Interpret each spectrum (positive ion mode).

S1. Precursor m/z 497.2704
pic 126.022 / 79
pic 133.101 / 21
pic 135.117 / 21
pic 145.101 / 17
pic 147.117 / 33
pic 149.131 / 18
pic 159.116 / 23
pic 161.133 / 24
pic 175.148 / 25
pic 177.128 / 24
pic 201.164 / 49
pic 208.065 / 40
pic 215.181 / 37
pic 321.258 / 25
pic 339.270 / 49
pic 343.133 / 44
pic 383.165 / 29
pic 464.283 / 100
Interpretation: Small ions: 161.133 C12H17+, 159.116 C12H15+, 147.117 C11H15+, 145.101 C11H13+, 135.117 C10H15+, 133.101 C10H13+. Retention time: 305 s.

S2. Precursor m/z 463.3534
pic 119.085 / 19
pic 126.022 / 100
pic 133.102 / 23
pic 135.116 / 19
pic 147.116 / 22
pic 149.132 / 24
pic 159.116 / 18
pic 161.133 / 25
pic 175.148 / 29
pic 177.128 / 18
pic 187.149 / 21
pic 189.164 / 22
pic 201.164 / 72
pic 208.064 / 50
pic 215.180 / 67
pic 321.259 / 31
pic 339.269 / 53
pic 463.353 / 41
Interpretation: Small ions: 161.133 C12H17+, 159.116 C12H15+, 149.132 C11H17+, 135.116 C10H15+, 119.085 C9H11+. Retention time: 323 s.

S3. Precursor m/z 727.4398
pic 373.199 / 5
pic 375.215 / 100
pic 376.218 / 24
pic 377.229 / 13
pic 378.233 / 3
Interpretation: Best ion formula, uncertain: C40H64NaO10+. Retention time: 332 s.
Assigned peaks: 377.229: C20H34NaO5+

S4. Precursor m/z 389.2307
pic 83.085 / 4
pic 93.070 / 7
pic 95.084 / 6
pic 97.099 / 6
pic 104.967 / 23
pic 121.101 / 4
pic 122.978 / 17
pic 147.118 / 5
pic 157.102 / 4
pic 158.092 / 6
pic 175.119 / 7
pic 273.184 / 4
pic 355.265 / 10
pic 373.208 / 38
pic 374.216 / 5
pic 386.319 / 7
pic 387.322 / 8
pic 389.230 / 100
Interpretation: Small ions: 158.092 C6H12N3O2+, 121.101 C9H13+, 93.070 C7H9+, 83.085 C6H11+. Retention time: 341 s.

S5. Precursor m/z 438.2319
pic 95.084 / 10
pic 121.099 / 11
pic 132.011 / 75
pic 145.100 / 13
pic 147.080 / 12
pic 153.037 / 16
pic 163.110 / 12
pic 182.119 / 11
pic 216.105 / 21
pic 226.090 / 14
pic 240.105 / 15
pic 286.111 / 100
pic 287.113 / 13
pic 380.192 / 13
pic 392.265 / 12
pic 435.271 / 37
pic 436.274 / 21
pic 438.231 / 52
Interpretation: No confident match or formula. Retention time: 343 s.

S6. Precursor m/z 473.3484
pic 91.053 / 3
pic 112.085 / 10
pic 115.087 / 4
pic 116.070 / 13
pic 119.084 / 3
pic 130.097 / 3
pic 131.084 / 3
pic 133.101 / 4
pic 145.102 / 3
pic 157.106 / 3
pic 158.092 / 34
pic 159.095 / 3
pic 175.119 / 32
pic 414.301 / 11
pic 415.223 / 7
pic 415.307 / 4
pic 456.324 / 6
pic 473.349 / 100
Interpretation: C27H45N4O3+; most likely C27H44N4O3 as [M+H]+. No structure assigned. Retention time: 360 s.
Assigned peaks: 115.087: C5H11N2O+; 116.070: C5H10NO2+; 130.097: C5H12N3O+; 133.101: C10H13+; 158.092: C6H12N3O2+; 175.119: C6H15N4O2+; 414.301: C26H40NO3+; 473.349: C27H45N4O3+ precursor

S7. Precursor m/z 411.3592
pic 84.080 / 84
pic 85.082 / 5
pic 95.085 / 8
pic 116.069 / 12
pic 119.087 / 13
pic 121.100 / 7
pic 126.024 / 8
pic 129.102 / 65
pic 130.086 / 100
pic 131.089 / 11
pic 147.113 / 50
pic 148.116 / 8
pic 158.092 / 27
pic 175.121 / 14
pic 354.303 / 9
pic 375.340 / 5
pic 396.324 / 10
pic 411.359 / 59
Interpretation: Likely the lipid FA 18:1 amide of lysine (C24H46N2O3, [M+H]+). Retention time: 371 s.
Assigned peaks: 84.080: C5H10N+; 95.085: C7H11+; 121.100: C9H13+; 129.102: C6H13N2O+; 130.086: C6H12NO2+; 147.113: C6H15N2O2+; 411.359: C24H47N2O3+ precursor

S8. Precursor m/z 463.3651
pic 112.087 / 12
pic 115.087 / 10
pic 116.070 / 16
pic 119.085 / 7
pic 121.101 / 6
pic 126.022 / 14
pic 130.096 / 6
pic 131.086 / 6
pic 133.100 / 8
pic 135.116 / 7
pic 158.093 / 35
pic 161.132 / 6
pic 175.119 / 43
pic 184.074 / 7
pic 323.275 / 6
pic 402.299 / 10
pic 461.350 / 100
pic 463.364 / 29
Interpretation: The ion is C26H47N4O3+. Class: Carboxylic acids and derivatives. Retention time: 373 s.
Assigned peaks: 112.087: C5H10N3+; 115.087: C5H11N2O+; 116.070: C5H10NO2+; 119.085: C9H11+; 121.101: C9H13+; 130.096: C5H12N3O+; 131.086: C10H11+; 133.100: C10H13+; 135.116: C10H15+; 158.093: C6H12N3O2+; 161.132: C12H17+; 175.119: C6H15N4O2+; 402.299: C25H40NO3+; 463.364: C26H47N4O3+ precursor

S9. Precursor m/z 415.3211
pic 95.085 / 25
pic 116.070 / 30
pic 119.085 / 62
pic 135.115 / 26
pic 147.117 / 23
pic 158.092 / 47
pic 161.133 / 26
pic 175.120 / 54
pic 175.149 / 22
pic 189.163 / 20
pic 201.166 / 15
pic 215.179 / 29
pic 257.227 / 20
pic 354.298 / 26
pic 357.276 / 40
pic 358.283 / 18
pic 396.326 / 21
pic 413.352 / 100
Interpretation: The ion is C27H43O3+. Retention time: 379 s.

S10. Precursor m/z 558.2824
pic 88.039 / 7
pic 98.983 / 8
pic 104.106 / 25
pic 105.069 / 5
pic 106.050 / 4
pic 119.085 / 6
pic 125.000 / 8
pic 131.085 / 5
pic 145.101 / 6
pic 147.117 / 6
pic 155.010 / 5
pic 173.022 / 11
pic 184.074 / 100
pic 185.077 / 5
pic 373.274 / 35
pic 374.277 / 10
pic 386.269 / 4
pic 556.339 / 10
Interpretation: Small ions: 147.117 C11H15+, 145.101 C11H13+, 119.085 C9H11+, 104.106 C5H14NO+, 88.039 C3H6NO2+. Possible markers: 104.106 (choline). Retention time: 390 s.

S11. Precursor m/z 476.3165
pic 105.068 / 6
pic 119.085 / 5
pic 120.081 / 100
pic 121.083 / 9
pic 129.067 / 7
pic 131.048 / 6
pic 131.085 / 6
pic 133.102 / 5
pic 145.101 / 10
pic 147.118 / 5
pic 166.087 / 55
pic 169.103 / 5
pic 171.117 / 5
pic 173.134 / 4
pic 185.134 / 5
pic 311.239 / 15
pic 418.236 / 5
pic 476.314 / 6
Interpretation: Small ions: 171.117 C13H15+, 145.101 C11H13+, 131.085 C10H11+, 120.081 C8H10N+. Possible markers: 120.081 (phenylalanine immonium). Retention time: 432 s.

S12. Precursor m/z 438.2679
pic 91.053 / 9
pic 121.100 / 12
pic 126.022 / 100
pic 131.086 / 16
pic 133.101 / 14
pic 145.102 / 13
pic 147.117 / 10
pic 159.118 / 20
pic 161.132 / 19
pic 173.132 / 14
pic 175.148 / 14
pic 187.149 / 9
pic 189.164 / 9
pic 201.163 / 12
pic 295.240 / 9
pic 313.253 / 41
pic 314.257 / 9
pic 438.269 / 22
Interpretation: A weak lead: FA 22:5 amide of taurine, C24H39NO4S, [M+H]+. Retention time: 458 s.
Assigned peaks: 121.100: C9H13+; 126.022: C2H8NO3S+; 131.086: C10H11+; 133.101: C10H13+; 145.102: C11H13+; 147.117: C11H15+; 161.132: C12H17+; 173.132: C13H17+; 175.148: C13H19+; 189.164: C14H21+; 201.163: C15H21+; 313.253: C22H33O+; 438.269: C24H40NO4S+ precursor

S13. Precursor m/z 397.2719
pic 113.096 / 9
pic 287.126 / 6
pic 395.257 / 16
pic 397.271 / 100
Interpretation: Best ion formula, uncertain: C24H38NaO3+. Retention time: 462 s.

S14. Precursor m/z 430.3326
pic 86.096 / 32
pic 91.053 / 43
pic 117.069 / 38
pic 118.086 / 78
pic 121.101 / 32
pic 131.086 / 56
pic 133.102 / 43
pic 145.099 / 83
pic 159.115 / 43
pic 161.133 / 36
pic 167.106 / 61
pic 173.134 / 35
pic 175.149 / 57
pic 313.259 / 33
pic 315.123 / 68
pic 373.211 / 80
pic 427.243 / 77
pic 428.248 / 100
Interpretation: The ion is C27H44NO3+. Retention time: 481 s.

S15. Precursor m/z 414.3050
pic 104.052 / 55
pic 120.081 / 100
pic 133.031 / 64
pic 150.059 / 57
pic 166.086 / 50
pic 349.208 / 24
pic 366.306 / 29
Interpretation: C23H44NO3S+; most likely C23H43NO3S as [M+H]+. No structure assigned. Class: Carboxylic acids and derivatives. Retention time: 494 s.
Assigned peaks: 104.052: C4H10NS+; 120.081: C8H10N+; 133.031: C5H9O2S+; 150.059: C5H12NO2S+; 166.086: C9H12NO2+

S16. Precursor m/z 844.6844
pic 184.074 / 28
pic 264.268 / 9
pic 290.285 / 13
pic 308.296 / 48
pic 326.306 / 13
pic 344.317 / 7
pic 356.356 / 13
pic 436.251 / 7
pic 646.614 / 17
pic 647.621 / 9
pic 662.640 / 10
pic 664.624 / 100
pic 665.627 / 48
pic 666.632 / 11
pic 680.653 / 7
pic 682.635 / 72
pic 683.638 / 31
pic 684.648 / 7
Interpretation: A weak lead: HexCer 42:1;O4, C48H93NO10, [M+H]+. Retention time: 536 s.

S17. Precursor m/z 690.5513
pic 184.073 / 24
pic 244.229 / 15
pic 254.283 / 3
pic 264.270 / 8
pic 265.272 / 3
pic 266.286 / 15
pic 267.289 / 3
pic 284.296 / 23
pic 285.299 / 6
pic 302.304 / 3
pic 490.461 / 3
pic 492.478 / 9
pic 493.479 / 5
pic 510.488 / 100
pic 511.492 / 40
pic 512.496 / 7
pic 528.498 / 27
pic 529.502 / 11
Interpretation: A weak lead: HexCer 32:0;O3, C38H75NO9, [M+H]+. Retention time: 558 s.
Assigned peaks: 184.073: C9H12O4+•; 492.478: C32H62NO2+; 510.488: C32H64NO3+; 528.498: C32H66NO4+

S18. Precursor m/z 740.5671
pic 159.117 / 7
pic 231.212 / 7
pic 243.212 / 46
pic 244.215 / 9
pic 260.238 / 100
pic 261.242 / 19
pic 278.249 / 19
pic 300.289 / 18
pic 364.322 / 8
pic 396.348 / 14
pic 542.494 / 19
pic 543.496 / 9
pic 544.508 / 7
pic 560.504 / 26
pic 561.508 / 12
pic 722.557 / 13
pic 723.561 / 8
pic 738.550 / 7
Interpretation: The ion is C42H78NO9+. Retention time: 579 s.

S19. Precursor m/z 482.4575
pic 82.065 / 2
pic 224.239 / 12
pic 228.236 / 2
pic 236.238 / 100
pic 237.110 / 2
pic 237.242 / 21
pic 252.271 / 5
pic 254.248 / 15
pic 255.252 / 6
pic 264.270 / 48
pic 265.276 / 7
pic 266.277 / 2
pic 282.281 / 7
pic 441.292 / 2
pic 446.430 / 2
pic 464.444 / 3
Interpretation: Best ion formula, uncertain: C30H60NO3+. Another ion of the same compound would help confirm this. Retention time: 584 s.

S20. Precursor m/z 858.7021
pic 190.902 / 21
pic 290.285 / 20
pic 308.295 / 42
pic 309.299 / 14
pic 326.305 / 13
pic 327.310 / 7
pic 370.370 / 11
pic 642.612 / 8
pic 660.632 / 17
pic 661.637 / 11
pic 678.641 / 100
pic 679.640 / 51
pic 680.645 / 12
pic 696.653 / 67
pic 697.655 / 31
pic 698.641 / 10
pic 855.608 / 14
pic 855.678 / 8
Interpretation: A weak lead: HexCer 43:1;O4, C49H95NO10, [M+H]+. Retention time: 605 s.
Assigned peaks: 290.285: C20H36N+; 308.295: C20H38NO+; 326.305: C20H40NO2+; 678.641: C43H84NO4+; 679.640: C47H83O2+

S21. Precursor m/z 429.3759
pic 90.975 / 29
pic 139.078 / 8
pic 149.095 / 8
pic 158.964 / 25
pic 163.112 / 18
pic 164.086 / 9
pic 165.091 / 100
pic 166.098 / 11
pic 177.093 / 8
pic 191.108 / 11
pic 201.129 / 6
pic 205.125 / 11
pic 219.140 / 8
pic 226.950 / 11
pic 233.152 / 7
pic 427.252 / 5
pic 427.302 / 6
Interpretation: Best ion formula, uncertain: C29H49O2+. Class: Prenol lipids. This scan alone may not settle the call. Retention time: 644 s.
Assigned peaks: 149.095: C10H13O+; 163.112: C11H15O+; 165.091: C10H13O2+; 233.152: C15H21O2+
Chance of each structure for C29H48O2 [M+H]+: 0.30 C=C(C)CCCC(C)CCCC(C)CCCC1(C)CCc2c(C)c(O)c(C)c(C)c2O1; 0.03 C=C(C)C(CCC(C)CCCC(C)C)CCC1(C)CCc2c(C)c(O)c(C)c(C)c2O1; 0.67 not listed

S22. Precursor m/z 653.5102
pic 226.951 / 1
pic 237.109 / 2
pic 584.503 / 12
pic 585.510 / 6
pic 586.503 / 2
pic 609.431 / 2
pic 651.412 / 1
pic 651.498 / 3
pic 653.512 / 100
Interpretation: Likely inorganic or metal-containing ion. Retention time: 654 s.

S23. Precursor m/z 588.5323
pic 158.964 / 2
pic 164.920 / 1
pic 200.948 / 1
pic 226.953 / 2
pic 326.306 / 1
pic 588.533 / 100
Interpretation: The ion is C36H71NNaO3+. Another ion of the same compound would help confirm this. Retention time: 715 s.

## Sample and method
Organism or sample type: Kyphosus hawaiiensis
Instrument: maXis
Study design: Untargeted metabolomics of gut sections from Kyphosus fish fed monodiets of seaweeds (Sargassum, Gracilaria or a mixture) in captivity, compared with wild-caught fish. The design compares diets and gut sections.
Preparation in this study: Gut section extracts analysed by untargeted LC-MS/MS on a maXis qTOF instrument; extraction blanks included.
Material: gut (foregut or midgut)
Treatment: wild diet
Setting: wild-caught
Study: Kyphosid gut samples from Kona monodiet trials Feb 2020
